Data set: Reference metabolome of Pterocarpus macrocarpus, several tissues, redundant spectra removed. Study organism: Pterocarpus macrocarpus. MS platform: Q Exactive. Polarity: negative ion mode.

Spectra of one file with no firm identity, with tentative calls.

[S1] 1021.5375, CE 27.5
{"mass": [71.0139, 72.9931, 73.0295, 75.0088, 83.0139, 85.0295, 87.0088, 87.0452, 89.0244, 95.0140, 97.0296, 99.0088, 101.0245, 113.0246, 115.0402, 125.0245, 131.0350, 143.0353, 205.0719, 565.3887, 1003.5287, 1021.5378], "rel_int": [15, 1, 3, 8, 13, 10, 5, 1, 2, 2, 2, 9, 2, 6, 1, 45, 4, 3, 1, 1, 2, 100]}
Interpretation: Tentative composition C53H81O19-. Confidence 0.67.

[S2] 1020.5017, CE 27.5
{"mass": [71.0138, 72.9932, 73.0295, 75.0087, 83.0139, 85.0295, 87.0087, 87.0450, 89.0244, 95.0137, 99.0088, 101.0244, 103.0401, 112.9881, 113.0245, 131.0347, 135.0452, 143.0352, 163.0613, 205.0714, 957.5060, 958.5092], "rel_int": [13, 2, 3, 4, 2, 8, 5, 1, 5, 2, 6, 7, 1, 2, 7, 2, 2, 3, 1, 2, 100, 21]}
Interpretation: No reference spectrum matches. No confident formula. Low-mass fragments fit 113.0245 C5H5O3-, 101.0244 C4H5O3-, 99.0088 C4H3O3-, 85.0295 C4H5O2-, 71.0138 C3H3O2-.

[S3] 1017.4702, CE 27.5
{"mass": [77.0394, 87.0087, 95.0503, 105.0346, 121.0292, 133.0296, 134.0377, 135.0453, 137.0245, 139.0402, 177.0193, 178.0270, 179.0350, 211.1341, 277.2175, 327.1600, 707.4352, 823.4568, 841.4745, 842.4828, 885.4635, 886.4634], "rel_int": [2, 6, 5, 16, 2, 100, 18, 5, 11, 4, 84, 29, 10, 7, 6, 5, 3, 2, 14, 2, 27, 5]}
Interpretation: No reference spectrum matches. No confident formula. Low-mass fragments fit 137.0245 C7H5O3-, 105.0346 C7H5O-, 95.0503 C6H7O-, 87.0087 C3H3O3-.
